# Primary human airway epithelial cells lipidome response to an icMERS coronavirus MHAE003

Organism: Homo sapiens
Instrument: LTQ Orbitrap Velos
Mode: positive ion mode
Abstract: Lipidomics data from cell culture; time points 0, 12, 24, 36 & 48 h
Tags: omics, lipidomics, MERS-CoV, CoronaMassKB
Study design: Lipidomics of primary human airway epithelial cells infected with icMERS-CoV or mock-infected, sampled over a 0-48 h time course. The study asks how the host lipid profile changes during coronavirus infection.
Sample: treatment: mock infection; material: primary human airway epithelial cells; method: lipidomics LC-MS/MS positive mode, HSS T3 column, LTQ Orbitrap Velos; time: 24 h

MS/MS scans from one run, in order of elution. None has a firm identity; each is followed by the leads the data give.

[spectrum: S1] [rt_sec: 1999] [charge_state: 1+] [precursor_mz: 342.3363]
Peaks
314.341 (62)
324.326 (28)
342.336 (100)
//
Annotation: C21H44NO2+; most likely C21H43NO2 as [M+H]+. No structure assigned. Estimated probability 0.89.
Annotated peaks: 314.341 C20H44NO+ (CO lost); 324.326 C21H42NO+ (H2O lost); 342.336 C21H44NO2+ precursor

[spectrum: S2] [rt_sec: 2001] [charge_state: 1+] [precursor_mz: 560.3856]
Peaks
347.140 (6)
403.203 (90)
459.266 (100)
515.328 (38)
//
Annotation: Neutral losses: C2H7N to 515.328. Tentative formulas, best first: C33H55NO4P+, score 0.20. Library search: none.

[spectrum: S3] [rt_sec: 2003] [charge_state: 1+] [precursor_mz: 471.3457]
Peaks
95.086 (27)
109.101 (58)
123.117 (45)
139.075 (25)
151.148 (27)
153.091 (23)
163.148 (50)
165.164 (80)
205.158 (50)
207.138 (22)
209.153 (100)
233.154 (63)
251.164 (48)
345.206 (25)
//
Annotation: C30H47O4+; most likely C30H46O4 as [M+H]+. No structure assigned. Estimated probability 0.81.
Annotated peaks: 95.086 C7H11+; 109.101 C8H13+; 123.117 C9H15+; 139.075 C8H11O2+; 151.148 C11H19+; 153.091 C9H13O2+; 163.148 C12H19+; 165.164 C12H21+; 205.158 C14H21O+; 207.138 C13H19O2+; 209.153 C13H21O2+; 233.154 C15H21O2+; 251.164 C15H23O3+; 345.206 C21H29O4+

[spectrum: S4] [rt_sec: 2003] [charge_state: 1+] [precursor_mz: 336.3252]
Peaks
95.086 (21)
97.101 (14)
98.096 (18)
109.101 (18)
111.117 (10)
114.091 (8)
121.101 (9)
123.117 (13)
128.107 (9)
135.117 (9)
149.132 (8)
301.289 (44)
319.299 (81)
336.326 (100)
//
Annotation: The ion is C22H42NO+. Estimated probability 0.99.
Annotated peaks: 95.086 C7H11+; 97.101 C7H13+; 98.096 C6H12N+; 109.101 C8H13+; 111.117 C8H15+; 114.091 C6H12NO+; 121.101 C9H13+; 123.117 C9H15+; 128.107 C7H14NO+; 135.117 C10H15+; 149.132 C11H17+; 301.289 C22H37+ (H2O + NH3 lost); 319.299 C22H39O+ (NH3 lost); 336.326 C22H42NO+ precursor

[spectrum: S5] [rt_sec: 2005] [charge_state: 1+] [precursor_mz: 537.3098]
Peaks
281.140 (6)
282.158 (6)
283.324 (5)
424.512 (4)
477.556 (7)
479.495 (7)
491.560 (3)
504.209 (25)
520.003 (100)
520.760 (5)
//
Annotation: Likely siloxane background ion. A better scan would help confirm this. Estimated probability 0.93.

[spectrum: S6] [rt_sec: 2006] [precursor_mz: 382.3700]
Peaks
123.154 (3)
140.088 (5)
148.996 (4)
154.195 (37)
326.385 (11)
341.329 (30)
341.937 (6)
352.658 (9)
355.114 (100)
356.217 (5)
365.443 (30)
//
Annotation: Tentative composition C24H48NO2+. A better scan would help confirm this. Much of the strong signal is not assigned to this ion.

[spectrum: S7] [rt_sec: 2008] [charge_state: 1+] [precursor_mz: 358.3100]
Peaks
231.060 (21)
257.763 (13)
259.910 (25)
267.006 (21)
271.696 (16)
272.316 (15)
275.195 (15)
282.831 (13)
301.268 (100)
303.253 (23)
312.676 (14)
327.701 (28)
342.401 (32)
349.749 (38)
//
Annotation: Tentative composition C22H41NNaO+. This ion alone may not settle the call. Much of the strong signal is not assigned to this ion.

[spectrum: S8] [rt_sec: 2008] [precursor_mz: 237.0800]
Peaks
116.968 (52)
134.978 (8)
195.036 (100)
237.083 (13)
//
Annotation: Tentative composition C10H13N4OS+. A better scan would help confirm this. Much of the strong signal is not assigned to this ion.

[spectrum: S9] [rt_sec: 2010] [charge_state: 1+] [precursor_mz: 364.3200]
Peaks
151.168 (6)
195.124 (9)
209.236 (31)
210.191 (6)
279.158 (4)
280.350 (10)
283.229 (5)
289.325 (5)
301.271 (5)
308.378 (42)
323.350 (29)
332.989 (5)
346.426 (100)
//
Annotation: Tentative composition C23H42NO2+. Much of the strong signal is not assigned to this ion.

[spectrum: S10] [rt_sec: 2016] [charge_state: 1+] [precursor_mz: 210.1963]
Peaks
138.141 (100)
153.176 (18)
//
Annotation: C12H24N3+; most likely C12H23N3 as [M+H]+. No structure assigned. A better scan would help confirm this. Estimated probability 0.79.

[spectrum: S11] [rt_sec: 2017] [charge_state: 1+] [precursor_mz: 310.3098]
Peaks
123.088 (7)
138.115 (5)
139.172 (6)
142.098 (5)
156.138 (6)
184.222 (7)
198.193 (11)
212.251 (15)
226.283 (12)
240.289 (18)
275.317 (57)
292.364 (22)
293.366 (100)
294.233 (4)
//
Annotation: Tentative composition C20H40NO+. Much of the strong signal is not assigned to this ion.

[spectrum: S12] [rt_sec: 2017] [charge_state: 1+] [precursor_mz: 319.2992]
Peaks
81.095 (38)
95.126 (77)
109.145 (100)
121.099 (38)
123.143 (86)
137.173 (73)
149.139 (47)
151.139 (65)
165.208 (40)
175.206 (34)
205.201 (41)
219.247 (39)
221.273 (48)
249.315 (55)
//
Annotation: The ion is C22H39O+. A better scan would help confirm this. Much of the strong signal is not assigned to this ion.

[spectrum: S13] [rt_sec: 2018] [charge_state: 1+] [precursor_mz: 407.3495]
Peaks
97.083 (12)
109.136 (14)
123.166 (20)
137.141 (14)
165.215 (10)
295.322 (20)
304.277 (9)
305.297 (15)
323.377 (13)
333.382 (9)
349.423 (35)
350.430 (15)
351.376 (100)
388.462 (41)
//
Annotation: Tentative composition C24H48NaO3+. A better scan would help confirm this. Much of the strong signal is not assigned to this ion.

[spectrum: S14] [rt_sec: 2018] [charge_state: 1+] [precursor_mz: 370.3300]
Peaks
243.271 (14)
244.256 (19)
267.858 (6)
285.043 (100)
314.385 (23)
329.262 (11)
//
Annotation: Tentative composition C22H44NO3+. A better scan would help confirm this. Much of the strong signal is not assigned to this ion.

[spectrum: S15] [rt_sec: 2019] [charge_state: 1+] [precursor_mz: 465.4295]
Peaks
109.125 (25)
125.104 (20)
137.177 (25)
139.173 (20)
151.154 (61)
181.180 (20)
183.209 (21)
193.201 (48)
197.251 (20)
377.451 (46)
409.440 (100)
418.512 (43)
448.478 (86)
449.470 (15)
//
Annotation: The ion is C30H57O3+. A better scan would help confirm this.

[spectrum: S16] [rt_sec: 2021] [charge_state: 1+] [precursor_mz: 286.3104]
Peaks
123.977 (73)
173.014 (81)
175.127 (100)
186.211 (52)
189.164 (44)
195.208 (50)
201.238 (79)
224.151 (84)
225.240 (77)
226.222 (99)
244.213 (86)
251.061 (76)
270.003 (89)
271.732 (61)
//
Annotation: Tentative composition C18H40NO+. Much of the strong signal is not assigned to this ion.

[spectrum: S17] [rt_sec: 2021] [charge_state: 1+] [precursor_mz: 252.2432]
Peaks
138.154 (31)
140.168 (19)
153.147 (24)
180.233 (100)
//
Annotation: The ion is C15H30N3+. A better scan would help confirm this. Much of the strong signal is not assigned to this ion.

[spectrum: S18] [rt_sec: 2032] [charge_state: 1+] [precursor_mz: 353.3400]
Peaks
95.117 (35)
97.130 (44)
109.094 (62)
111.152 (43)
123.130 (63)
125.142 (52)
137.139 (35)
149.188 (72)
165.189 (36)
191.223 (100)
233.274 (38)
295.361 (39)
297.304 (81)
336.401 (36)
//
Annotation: The ion is C23H45O2+. A better scan would help confirm this. Much of the strong signal is not assigned to this ion.

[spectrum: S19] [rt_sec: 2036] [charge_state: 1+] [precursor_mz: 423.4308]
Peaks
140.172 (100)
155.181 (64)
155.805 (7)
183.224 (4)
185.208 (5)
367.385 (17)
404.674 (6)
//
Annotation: Tentative composition C27H55N2O+. A better scan would help confirm this. Much of the strong signal is not assigned to this ion.

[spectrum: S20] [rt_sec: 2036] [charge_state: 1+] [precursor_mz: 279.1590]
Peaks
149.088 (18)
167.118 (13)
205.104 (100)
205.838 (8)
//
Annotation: Tentative composition C16H23O4+. A better scan would help confirm this. Much of the strong signal is not assigned to this ion.

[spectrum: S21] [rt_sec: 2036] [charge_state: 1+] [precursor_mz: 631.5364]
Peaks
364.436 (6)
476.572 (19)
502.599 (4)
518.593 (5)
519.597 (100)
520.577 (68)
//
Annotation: Likely inorganic or metal-containing ion. A better scan would help confirm this. Estimated probability 0.78.

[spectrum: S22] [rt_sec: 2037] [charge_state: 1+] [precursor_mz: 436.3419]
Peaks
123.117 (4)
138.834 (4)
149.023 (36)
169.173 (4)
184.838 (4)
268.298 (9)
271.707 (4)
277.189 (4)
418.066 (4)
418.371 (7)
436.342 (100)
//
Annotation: Tentative composition C26H46NO4+. Likely class: Benzene and substituted derivatives. Estimated probability 0.74.
Annotated peaks: 123.117 C9H15+; 149.023 C8H5O3+; 268.298 C18H38N+; 436.342 C26H46NO4+ precursor

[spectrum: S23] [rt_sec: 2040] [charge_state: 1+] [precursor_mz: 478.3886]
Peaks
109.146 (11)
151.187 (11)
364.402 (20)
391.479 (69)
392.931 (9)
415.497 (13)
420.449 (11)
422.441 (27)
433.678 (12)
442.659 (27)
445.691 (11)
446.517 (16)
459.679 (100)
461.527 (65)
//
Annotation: Tentative composition C29H52NO4+. A better scan would help confirm this.

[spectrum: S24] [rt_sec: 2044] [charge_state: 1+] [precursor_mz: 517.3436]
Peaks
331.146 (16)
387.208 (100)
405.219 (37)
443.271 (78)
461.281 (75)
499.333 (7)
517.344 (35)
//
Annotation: Neutral losses: C4H8 to 461.281. Tentative formulas, best first: C31H50O4P+, score 0.47; C33H45N2O3+, score 0.12. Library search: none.

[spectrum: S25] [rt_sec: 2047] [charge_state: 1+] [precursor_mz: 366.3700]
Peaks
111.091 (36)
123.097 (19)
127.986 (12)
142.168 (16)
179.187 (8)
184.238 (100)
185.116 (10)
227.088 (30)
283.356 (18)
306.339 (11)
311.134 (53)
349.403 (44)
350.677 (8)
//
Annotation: The ion is C24H48NO+. A better scan would help confirm this. Much of the strong signal is not assigned to this ion.

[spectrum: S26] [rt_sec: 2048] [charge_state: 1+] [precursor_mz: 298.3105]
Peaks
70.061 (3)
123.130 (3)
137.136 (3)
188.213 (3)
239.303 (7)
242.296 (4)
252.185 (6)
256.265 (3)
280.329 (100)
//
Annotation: Tentative composition C19H40NO+. Much of the strong signal is not assigned to this ion.

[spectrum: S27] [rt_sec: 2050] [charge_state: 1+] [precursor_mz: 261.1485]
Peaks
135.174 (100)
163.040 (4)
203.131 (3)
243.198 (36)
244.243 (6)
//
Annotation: The ion is C16H21O3+. A better scan would help confirm this. Much of the strong signal is not assigned to this ion.

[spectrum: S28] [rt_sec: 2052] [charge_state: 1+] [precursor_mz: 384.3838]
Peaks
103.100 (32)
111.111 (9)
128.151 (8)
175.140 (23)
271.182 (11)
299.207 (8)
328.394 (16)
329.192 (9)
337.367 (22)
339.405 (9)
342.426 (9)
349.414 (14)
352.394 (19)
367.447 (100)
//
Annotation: Tentative composition C24H50NO2+.

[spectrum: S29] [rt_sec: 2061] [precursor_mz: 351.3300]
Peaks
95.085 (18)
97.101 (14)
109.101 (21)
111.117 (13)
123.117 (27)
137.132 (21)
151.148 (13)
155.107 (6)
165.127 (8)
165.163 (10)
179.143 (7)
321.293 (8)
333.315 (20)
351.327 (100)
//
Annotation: Low-mass fragments fit 151.148 C11H19+, 137.132 C10H17+, 123.117 C9H15+, 111.117 C8H15+, 109.101 C8H13+, 97.101 C7H13+, 95.085 C7H11+. Formula: undetermined. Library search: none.
